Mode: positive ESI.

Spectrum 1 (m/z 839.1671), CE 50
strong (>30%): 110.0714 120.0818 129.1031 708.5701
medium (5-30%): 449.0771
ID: Ion formula probably C25H43N7O17P3S+. The selected precursor is its M+1 isotope peak. (p = 0.63) The spectrum may be mixed. Eluted at 866 s.

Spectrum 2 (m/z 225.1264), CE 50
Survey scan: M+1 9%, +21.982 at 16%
strong (>30%): 58.0652 [C3H8N+] 143.9581 168.0693 [C5H14NO3S+] 225.1266 [C8H21N2O3S+ (precursor)]
ID: Ion formula probably C8H21N2O3S+. (p = 0.79). Eluted at 864 s.

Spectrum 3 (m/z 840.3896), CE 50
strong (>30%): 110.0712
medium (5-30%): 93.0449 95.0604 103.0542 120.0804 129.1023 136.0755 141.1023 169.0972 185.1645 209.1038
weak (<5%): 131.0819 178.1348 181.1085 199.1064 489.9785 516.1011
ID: Low-mass fragments fit 169.0972 C8H13N2O2+, 141.1023 C7H13N2O+, 136.0755 C8H10NO+, 129.1023 C6H13N2O+, 120.0804 C8H10N+, 110.0712 C5H8N3+, 103.0542 C8H7+, 95.0604 C5H7N2+, 93.0449 C5H5N2+. Possible markers: 120.0804 (phenylalanine immonium), 110.0712 (histidine immonium). Formula: undetermined. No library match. The spectrum may be mixed. Eluted at 866 s.

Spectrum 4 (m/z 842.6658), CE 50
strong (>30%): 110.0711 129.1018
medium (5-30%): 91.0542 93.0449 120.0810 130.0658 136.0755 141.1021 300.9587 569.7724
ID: Low-mass fragments fit 141.1021 C7H13N2O+, 136.0755 C8H10NO+, 129.1018 C6H13N2O+, 120.0810 C8H10N+, 110.0711 C5H8N3+, 93.0449 C5H5N2+, 91.0542 C7H7+. Possible markers: 120.0810 (phenylalanine immonium), 110.0711 (histidine immonium). Formula: undetermined. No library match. The spectrum may be mixed. Eluted at 866 s.

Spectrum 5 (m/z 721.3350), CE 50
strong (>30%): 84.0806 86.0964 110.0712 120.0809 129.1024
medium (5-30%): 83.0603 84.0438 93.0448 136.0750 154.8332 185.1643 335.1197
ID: Low-mass fragments fit 129.1024 C6H13N2O+, 120.0809 C8H10N+, 110.0712 C5H8N3+, 93.0448 C5H5N2+, 86.0964 C5H12N+, 84.0806 C5H10N+, 83.0603 C4H7N2+. Possible markers: 120.0809 (phenylalanine immonium), 110.0712 (histidine immonium), 86.0964 (leucine or isoleucine immonium). Formula: undetermined. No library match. The spectrum may be mixed. Eluted at 864 s.

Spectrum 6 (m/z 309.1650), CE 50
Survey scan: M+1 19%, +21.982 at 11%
strong (>30%): 84.0806 [C5H10N+]
medium (5-30%): 59.0492 [C3H7O+] 81.0337 [C5H5O+] 128.0710 [C6H10NO2+] 130.0861 [C6H12NO2+] 225.1235 [C11H17N2O3+]
ID: [M+H]+ of C12H24N2O7; best candidate, uncertain: fructosyl-lysine, NC(CCCCNCC(=O)C(O)C(O)C(O)CO)C(=O)O. Class: Carboxylic acids and derivatives. (p = 0.67). Eluted at 865 s.
Candidates for C12H24N2O7 [M+H]+, with the chance of each: fructosyl-lysine, NC(CCCCNCC(=O)C(O)C(O)C(O)CO)C(=O)O 0.67 | none of these 0.33

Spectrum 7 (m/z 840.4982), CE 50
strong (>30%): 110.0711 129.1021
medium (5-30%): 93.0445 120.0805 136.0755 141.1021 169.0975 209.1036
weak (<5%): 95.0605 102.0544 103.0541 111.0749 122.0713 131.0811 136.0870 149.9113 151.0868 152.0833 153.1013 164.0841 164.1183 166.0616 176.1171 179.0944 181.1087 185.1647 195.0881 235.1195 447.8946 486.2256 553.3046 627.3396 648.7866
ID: Low-mass fragments fit 141.1021 C7H13N2O+, 136.0755 C8H10NO+, 129.1021 C6H13N2O+, 120.0805 C8H10N+, 110.0711 C5H8N3+, 93.0445 C5H5N2+. Possible markers: 120.0805 (phenylalanine immonium), 110.0711 (histidine immonium). Formula: undetermined. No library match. The spectrum may be mixed. Eluted at 864 s.

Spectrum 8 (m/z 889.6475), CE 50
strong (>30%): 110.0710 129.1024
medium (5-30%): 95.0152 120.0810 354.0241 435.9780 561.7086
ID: Low-mass fragments fit 129.1024 C6H13N2O+, 120.0810 C8H10N+, 110.0710 C5H8N3+. Possible markers: 120.0810 (phenylalanine immonium), 110.0710 (histidine immonium). Formula: undetermined. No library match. The spectrum may be mixed. Eluted at 865 s.

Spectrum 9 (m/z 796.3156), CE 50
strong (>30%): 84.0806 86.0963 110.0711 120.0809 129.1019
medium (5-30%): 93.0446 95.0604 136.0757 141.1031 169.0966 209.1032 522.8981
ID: Low-mass fragments fit 169.0966 C8H13N2O2+, 136.0757 C8H10NO+, 129.1019 C6H13N2O+, 120.0809 C8H10N+, 110.0711 C5H8N3+, 95.0604 C5H7N2+, 93.0446 C5H5N2+, 86.0963 C5H12N+, 84.0806 C5H10N+. Possible markers: 120.0809 (phenylalanine immonium), 110.0711 (histidine immonium), 86.0963 (leucine or isoleucine immonium). Formula: undetermined. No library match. Eluted at 864 s.

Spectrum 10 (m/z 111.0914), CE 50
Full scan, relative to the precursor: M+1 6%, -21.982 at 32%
strong (>30%): 111.0916 [C6H11N2+ (precursor)]
medium (5-30%): 70.0650 [C4H8N+]
weak (<5%): 43.0174
ID: Ion formula C6H11N2+; adduct and structure open. A better scan would help confirm this. (p = 0.97). Eluted at 865 s.

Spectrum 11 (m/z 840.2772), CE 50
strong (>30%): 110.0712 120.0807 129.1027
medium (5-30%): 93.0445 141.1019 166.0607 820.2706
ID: Low-mass fragments fit 166.0607 C7H8N3O2+, 141.1019 C7H13N2O+, 120.0807 C8H10N+, 110.0712 C5H8N3+, 93.0445 C5H5N2+. Possible markers: 120.0807 (phenylalanine immonium), 110.0712 (histidine immonium). Formula: undetermined. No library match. Eluted at 865 s.

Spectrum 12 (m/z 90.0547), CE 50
strong (>30%): 44.0494 [C2H6N+] 72.0808
medium (5-30%): 88.0248 90.0551 [C3H8NO2+ (precursor)]
ID: C3H8NO2+; most likely C3H7NO2 as [M+H]+. No structure assigned. (p = 0.83). Eluted at 865 s.
Candidates for C3H7NO2 [M+H]+, with the chance of each: Sarcosine, CNCC(=O)O 0.14 | Alanine, CC(N)C(=O)O 0.04 | beta-Alanine, NCCC(=O)O 0.04 | none of these 0.78

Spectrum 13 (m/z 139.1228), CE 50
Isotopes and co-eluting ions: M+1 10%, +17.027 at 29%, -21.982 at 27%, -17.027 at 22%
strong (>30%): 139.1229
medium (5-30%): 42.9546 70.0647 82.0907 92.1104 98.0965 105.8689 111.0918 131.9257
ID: Ion formula C8H15N2+; adduct and structure open. A better scan would help confirm this. Eluted at 864 s.

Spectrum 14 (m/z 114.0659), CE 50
strong (>30%): 44.0494 [C2H6N+] 114.0664 [C4H8N3O+ (precursor)]
medium (5-30%): 43.0103 72.0181 72.0810 86.0602 86.0713 [C3H8N3+]
ID: [M+H]+ of C4H7N3O, probably Creatinine, CN1CC(=O)NC1=N. Class: Carboxylic acids and derivatives. (p = 0.86). Eluted at 866 s.
Candidates for C4H7N3O [M+H]+, with the chance of each: Creatinine, CN1CC(=O)NC1=N 0.86 | none of these 0.14

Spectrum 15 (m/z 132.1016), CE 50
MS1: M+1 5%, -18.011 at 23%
strong (>30%): 86.0963 [C5H12N+]
medium (5-30%): 44.0495 [C2H6N+] 90.0551 [C3H8NO2+] 132.1028 [C6H14NO2+ (precursor)]
weak (<5%): 69.0699 [C5H9+] 86.0602 88.0757
ID: [M+H]+ of C6H13NO2; probably Leucine, CC(C)CC(N)C(=O)O or a near isomer. Class: Carboxylic acids and derivatives. (p = 0.82). Eluted at 865 s.
Candidates for C6H13NO2 [M+H]+, with the chance of each: Leucine, CC(C)CC(N)C(=O)O 0.82 | none of these 0.18

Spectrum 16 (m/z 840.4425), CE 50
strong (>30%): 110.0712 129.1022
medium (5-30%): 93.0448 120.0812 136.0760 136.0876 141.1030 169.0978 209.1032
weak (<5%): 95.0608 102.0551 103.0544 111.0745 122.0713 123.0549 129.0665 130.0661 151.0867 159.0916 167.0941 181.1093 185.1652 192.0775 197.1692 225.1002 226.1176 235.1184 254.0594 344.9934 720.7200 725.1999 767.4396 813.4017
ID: Low-mass fragments fit 136.0760 C8H10NO+, 129.1022 C6H13N2O+, 110.0712 C5H8N3+, 93.0448 C5H5N2+. Possible markers: 110.0712 (histidine immonium). Formula: undetermined. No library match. The spectrum may be mixed. Eluted at 863 s.

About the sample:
Acquired on: Thermo Orbitrap Exploris 240
Run type: pooled QC
Run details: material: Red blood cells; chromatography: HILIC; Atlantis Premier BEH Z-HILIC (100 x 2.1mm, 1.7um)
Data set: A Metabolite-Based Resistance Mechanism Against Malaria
